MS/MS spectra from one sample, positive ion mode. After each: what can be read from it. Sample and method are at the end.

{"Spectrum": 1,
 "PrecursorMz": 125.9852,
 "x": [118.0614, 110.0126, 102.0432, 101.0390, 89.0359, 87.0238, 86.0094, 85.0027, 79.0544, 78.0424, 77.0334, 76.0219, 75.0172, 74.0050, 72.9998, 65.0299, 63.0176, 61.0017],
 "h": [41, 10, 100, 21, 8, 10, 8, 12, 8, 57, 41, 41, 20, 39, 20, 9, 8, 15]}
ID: No confident formula. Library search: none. It comes off at 336 s.

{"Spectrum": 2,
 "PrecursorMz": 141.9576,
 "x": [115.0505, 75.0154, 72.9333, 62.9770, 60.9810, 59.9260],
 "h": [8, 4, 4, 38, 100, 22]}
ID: Likely inorganic or metal-containing ion. A better scan would help confirm this. Estimated probability 0.78. It comes off at 322 s.

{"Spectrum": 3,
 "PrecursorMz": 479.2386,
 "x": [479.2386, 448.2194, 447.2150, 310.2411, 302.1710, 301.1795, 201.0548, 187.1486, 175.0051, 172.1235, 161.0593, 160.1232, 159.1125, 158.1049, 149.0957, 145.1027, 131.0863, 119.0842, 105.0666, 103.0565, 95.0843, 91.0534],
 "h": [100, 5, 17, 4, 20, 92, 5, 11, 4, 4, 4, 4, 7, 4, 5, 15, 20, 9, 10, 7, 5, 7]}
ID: Tentative composition C27H36NaO6+. Estimated probability 0.55. It comes off at 337 s.
Assigned peaks: 91.0534 = C7H7+; 131.0863 = C10H11+; 149.0957 = C10H13O+; 161.0593 = C10H9O2+; 187.1486 = C14H19+; 201.0548 = C12H9O3+; 447.2150 = C26H32NaO5+ (CH4O lost); 479.2386 = precursor

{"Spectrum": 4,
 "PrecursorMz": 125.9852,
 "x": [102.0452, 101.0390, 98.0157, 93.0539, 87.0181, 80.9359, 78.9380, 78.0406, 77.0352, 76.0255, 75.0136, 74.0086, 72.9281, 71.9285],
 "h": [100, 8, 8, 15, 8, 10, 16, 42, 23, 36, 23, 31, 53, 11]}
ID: No confident formula. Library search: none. It comes off at 346 s.

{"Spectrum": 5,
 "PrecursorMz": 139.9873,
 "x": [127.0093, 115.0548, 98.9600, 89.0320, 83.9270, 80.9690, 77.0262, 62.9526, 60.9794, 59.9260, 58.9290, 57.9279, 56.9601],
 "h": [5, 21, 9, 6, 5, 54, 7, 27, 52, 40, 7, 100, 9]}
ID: Likely inorganic or metal-containing ion. Estimated probability 0.80. It comes off at 347 s.

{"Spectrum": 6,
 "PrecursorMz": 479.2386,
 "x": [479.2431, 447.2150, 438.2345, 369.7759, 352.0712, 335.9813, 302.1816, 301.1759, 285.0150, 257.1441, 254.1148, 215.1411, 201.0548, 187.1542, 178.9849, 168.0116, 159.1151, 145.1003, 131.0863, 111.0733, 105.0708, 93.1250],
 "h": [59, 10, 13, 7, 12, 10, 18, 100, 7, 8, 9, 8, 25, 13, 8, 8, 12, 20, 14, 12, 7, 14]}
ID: Tentative composition C27H36NaO6+. Estimated probability 0.78. It comes off at 333 s.
Assigned peaks: 105.0708 = C8H9+; 131.0863 = C10H11+; 145.1003 = C11H13+; 201.0548 = C12H9O3+; 215.1411 = C13H20NaO+; 301.1759 = C17H26NaO3+; 447.2150 = C26H32NaO5+ (CH4O lost); 479.2431 = precursor

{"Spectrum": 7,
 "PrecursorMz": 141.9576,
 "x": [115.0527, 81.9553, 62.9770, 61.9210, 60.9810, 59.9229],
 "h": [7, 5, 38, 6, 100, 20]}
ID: Likely inorganic or metal-containing ion. A better scan would help confirm this. Estimated probability 0.78. It comes off at 318 s.

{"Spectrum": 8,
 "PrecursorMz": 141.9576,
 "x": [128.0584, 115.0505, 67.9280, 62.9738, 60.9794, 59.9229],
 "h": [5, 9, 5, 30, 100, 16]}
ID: Likely inorganic or metal-containing ion. Estimated probability 0.80. It comes off at 320 s.

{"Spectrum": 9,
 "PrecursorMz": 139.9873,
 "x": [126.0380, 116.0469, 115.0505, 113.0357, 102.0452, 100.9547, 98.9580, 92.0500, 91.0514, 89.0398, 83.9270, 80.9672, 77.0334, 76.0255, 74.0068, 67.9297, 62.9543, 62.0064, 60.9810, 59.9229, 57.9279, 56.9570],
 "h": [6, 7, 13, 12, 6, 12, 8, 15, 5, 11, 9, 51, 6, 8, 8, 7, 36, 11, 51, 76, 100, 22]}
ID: Likely inorganic or metal-containing ion. A better scan would help confirm this. Estimated probability 0.78. It comes off at 345 s.

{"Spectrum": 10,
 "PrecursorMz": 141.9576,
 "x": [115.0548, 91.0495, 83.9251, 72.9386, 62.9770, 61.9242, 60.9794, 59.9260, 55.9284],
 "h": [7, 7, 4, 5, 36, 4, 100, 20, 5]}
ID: Likely inorganic or metal-containing ion. A better scan would help confirm this. Estimated probability 0.78. It comes off at 325 s.

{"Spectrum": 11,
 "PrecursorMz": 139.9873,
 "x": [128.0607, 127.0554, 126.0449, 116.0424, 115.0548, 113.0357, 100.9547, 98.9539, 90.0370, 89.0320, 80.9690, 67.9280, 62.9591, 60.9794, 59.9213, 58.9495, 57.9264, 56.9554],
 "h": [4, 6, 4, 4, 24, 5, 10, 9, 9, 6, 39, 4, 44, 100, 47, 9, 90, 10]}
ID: Likely inorganic or metal-containing ion. Estimated probability 0.80. It comes off at 331 s.

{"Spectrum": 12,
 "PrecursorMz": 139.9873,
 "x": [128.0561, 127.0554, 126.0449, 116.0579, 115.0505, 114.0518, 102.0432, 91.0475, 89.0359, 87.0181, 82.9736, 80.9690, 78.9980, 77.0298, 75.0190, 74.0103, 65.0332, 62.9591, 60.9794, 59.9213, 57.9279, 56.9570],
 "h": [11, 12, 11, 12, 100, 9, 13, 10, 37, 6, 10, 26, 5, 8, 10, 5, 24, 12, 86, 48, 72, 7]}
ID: Likely inorganic or metal-containing ion. Estimated probability 0.80. It comes off at 337 s.

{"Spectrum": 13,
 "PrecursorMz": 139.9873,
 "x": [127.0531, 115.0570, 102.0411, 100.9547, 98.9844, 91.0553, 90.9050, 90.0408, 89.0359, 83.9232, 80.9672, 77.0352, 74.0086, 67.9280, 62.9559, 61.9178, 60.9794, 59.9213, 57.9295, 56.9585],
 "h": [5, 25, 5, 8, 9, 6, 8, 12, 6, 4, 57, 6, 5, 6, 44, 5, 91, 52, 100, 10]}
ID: Likely inorganic or metal-containing ion. A better scan would help confirm this. Estimated probability 0.78. It comes off at 335 s.

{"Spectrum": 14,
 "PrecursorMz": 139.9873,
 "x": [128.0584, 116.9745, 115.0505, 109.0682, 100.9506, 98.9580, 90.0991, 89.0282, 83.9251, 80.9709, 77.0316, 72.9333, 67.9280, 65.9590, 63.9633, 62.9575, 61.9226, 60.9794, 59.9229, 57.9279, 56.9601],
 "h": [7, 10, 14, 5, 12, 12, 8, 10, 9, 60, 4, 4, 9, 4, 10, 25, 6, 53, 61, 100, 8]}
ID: Likely inorganic or metal-containing ion. Estimated probability 0.80. It comes off at 349 s.

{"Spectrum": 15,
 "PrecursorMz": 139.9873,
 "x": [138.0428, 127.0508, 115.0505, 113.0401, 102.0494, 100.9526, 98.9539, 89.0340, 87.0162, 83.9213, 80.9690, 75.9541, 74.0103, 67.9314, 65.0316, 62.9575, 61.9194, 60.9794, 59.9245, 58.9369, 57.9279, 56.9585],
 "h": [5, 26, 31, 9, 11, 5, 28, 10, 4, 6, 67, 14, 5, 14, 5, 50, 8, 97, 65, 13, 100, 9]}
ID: Likely inorganic or metal-containing ion. Estimated probability 0.80. It comes off at 343 s.

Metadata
Species: Tasmannia piperita
Mass spectrometer: Xevo G2 XS Tof
Preparation in this study: Plant extract analysed by UPLC-QTOF (Xevo G2 XS) in data-dependent acquisition mode.
Sample metadata: material: plant extract; method: collision energy ramp 30-45 V
Dataset: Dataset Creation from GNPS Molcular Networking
